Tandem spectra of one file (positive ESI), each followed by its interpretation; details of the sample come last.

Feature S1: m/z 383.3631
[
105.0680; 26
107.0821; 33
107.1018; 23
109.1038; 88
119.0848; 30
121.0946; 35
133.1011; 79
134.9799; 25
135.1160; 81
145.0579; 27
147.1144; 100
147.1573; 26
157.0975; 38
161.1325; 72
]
Small ions: 161.1325 C12H17+, 157.0975 C7H13N2O2+, 133.1011 C10H13+. Retention 2249 s.

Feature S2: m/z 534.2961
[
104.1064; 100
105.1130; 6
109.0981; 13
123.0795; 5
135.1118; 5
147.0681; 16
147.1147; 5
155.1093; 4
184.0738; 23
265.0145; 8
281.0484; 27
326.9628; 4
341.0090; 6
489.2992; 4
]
A weak lead: LPC 16:0, C24H50NO7P, [M+K]+. This ion alone may not settle the call. Retention 2250 s.
Peaks: 147.0681: C9H9NO+•; 104.1064: C5H14NO+

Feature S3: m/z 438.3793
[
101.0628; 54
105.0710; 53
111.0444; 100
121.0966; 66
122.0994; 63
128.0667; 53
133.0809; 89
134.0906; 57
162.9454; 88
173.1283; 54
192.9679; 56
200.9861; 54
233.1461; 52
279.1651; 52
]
Small ions: 173.1283 C8H17N2O2+, 111.0444 C6H7O2+. Retention 2227 s.

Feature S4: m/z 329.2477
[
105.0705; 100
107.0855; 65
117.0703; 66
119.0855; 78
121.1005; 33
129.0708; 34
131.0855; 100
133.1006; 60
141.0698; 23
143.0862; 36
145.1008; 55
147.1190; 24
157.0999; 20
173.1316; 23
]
A weak lead: FA 22:6, C22H32O2, [M+H]+. Retention 2229 s.
Peaks: 145.1008: C11H13+ (C11H20O2 lost); 143.0862: C11H11+ (C11H22O2 lost); 141.0698: C11H9+ (C11H24O2 lost); 133.1006: C10H13+ (C12H20O2 lost); 131.0855: C10H11+ (C12H22O2 lost); 129.0708: C10H9+; 121.1005: C9H13+; 119.0855: C9H11+; 117.0703: C9H9+; 107.0855: C8H11+; 105.0705: C8H9+

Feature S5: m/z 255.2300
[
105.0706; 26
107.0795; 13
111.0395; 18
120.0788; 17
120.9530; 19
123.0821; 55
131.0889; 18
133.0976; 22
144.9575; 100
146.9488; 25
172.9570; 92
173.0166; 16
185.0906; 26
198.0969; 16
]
No annotation. Retention 2258 s.

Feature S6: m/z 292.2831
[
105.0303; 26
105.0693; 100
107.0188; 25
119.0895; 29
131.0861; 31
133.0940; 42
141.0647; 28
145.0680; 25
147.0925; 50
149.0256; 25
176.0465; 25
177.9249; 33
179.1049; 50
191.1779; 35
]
Unassigned. Retention 2203 s.

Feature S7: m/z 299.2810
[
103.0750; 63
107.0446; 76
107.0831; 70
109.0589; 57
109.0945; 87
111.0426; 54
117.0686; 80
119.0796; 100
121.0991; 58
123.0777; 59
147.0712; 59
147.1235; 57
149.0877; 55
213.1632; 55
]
Not annotated. Retention 2178 s.

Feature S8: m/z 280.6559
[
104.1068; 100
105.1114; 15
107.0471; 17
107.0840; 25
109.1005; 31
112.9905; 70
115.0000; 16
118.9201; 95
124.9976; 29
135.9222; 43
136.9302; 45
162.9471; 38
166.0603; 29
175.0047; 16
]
Not annotated. Retention 2240 s.

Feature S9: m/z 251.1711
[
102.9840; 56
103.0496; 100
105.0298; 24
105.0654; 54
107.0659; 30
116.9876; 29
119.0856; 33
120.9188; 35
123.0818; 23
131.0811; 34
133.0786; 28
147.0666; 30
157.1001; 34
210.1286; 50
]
Small ions: 131.0811 C5H11N2O2+. Retention 2272 s.

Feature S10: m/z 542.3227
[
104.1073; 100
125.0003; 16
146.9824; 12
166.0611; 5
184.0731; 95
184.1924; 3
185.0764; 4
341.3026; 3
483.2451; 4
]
Probably LPC 20:5, C28H48NO7P, as [M+H]+. Retention 2187 s.
Peaks: 184.0731: C5H15NO4P+; 125.0003: C2H6O4P+; 104.1073: C5H14NO+

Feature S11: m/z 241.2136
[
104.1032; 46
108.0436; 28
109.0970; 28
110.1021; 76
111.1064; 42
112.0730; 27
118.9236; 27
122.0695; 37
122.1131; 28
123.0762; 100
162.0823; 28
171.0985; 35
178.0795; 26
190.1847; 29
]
Unassigned. Retention 2245 s.

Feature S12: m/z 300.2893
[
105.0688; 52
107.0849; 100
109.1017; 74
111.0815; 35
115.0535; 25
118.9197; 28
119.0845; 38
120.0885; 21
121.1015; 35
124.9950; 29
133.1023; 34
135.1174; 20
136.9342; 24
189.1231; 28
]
Tentative composition C18H38NO2+. This scan alone may not settle the call. Retention 2216 s.

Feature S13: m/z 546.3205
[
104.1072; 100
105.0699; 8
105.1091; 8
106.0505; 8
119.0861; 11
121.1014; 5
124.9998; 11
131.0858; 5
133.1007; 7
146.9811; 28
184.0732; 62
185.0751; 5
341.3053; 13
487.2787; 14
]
Small ions: 119.0861 C9H11+, 105.0699 C8H9+, 104.1072 C5H14NO+. Retention 2180 s.

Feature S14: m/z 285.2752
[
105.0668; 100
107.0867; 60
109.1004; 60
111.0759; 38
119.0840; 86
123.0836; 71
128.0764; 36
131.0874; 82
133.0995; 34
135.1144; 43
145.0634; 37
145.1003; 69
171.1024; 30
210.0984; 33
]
No confident match or formula. Retention 2182 s.

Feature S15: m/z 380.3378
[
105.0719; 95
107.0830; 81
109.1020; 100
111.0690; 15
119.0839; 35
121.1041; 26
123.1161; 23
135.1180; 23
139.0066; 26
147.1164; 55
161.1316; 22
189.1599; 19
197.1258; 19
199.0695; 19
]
No annotation. Retention 2199 s.

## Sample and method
Listed for the study as a whole: rat, mouse
Mass spectrometer: 6530 QTOF/MS
Preparation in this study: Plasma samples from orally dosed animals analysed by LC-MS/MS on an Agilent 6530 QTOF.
Time: 4 h
Material: plasma
Data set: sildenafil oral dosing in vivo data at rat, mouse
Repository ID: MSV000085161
